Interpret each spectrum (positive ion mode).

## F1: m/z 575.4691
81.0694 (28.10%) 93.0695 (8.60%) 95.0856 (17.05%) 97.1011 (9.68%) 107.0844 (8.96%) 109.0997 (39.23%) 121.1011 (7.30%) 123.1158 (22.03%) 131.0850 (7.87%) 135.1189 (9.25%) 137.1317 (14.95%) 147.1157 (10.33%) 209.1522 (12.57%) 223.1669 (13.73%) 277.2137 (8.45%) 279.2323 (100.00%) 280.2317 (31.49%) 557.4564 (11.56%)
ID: Best ion formula, uncertain: C36H63O5+. Elutes at 7.0 min.

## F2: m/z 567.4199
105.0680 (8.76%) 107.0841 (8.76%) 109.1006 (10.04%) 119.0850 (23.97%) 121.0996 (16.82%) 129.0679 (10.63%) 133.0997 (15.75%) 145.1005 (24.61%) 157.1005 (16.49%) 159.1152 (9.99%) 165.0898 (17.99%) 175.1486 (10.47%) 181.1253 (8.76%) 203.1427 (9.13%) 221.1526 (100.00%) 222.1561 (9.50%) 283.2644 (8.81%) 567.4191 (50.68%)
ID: C40H55O2+; most likely C40H54O2 as [M+H]+. No structure assigned. Class: Prenol lipids. Confidence 0.77. Elutes at 7.0 min.
Candidates for C40H54O2 [M+H]+, with the chance of each: Diatoxanthin, CC(C#CC1=C(C)CC(O)CC1(C)C)=CC=CC(C)=CC=CC=C(C)C=CC=C(C)C=CC1=C(C)CC(O)CC1(C)C (0.07) | CC(C#CC1=C(C)CCCC1(C)C)=CC=CC(C)=CC=CC=C(C)C=CC=C(C)C=CC12OC(CC1(C)C)CC2(C)O (in silico) (0.03) | other (0.90)
Annotated peaks: m/z 109.1006 C8H13+ | m/z 119.0850 C9H11+ | m/z 145.1005 C11H13+ | m/z 157.1005 C12H13+ | m/z 165.0898 C10H13O2+ | m/z 203.1427 C14H19O+ | m/z 221.1526 C14H21O2+ | m/z 567.4191 C40H55O2+ (precursor)

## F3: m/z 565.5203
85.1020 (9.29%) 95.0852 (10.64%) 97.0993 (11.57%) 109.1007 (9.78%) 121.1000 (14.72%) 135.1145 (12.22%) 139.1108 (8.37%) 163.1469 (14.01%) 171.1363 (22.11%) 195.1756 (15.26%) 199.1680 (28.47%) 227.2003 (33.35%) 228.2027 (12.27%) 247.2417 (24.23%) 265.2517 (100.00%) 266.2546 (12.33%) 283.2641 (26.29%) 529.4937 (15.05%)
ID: Best ion formula, uncertain: C36H69O4+. Class: Fatty Acyls. Confidence 0.90. Elutes at 6.7 min.
Annotated peaks: m/z 95.0852 C7H11+ | m/z 109.1007 C8H13+ | m/z 121.1000 C9H13+ | m/z 139.1108 C9H15O+ | m/z 163.1469 C12H19+ | m/z 199.1680 C12H23O2+ | m/z 227.2003 C14H27O2+ | m/z 247.2417 C18H31+ | m/z 265.2517 C18H33O+

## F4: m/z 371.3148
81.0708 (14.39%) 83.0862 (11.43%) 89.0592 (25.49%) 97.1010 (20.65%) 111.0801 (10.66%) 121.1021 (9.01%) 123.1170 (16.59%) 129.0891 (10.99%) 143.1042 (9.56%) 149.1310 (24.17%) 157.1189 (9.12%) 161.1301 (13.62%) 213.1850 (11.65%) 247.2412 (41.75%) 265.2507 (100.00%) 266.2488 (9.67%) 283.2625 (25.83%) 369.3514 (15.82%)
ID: Formula candidates: C22H43O4+ (46% of fragment height). If right, neutral C22H42O4, [M+H]+. If C22H43O4+: fragment formulas: 283.2625 C18H35O2+, 265.2507 C18H33O+, 213.1850 C13H25O2+, 123.1170 C9H15+, 111.0801 C7H11O+, 97.1010 C7H13+, 83.0862 C6H11+. Elutes at 6.5 min.

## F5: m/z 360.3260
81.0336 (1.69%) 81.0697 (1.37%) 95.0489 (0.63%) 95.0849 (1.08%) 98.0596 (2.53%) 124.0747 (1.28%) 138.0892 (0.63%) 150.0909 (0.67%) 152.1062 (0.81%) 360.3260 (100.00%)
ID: Probably FA 20:3 amide of pyrrolidine, C24H41NO, as [M+H]+. Confidence 0.77. Elutes at 7.2 min.
Annotated peaks: m/z 81.0336 C5H5O+ | m/z 81.0697 C6H9+ | m/z 95.0489 C6H7O+ | m/z 95.0849 C7H11+ | m/z 98.0596 C5H8NO+ | m/z 124.0747 C7H10NO+ | m/z 150.0909 C9H12NO+ | m/z 152.1062 C9H14NO+ | m/z 360.3260 C24H42NO+ (precursor)

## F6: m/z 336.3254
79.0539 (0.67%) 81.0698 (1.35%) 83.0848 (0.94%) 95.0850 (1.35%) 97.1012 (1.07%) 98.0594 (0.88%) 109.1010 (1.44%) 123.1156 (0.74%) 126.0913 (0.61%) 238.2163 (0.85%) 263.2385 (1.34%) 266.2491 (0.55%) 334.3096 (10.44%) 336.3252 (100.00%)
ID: Composition C22H42NO+; not identified further. Elutes at 6.7 min.

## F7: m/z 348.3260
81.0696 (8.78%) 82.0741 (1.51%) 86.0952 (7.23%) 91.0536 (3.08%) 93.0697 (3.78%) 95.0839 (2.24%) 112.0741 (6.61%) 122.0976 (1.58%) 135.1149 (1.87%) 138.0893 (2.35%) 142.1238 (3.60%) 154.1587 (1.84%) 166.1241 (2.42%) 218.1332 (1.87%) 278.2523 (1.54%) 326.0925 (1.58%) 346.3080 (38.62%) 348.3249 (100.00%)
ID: Best ion formula, uncertain: C23H42NO+. Elutes at 6.8 min.

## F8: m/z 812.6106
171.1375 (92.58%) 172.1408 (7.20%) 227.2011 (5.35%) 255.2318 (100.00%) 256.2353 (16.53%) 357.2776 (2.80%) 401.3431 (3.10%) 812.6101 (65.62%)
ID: C42H86NO13+; most likely C42H82O13 as [M+NH4]+. No structure assigned. Confidence 0.88. Elutes at 6.6 min.
Candidates for C42H82O13 [M+NH4]+, with the chance of each: CCCCCCCCCCCC(=O)OCCOCCOCCOCCOCCOCCOCCOCCOCCOCCOC(=O)CCCCCCCCC (0.32) | CCCCCCCCCCCCCC(=O)OCCOCCOCCOCCOCCOCCOCCOCCOCCOCCOC(=O)CCCCCCC (in silico) (0.09) | other (0.59)
Annotated peaks: m/z 171.1375 C10H19O2+ | m/z 255.2318 C16H31O2+ | m/z 812.6101 C42H86NO13+ (precursor)

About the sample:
Source: Homo sapiens
Instrument: maXis
Study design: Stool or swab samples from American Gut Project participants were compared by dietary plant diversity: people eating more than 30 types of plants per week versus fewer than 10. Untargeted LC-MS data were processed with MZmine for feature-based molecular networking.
Method: maXis QTOF LC-MS
Treatment: diet with more than 30 types of plants
Title: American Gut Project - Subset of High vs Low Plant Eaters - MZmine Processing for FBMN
Keywords: Metabolomics, Feature Based Molecular Networking
